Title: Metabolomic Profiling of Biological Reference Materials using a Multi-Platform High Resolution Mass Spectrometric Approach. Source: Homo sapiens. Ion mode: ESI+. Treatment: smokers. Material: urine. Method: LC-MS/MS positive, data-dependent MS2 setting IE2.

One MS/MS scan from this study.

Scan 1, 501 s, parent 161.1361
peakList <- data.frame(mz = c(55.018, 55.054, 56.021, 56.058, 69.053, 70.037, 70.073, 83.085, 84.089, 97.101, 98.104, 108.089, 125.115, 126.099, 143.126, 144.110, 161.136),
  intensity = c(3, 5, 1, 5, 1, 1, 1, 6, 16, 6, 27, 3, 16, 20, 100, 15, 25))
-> Ion formula C8H18NO2+; adduct and structure open. What was isolated is the M+1 isotope of that ion.
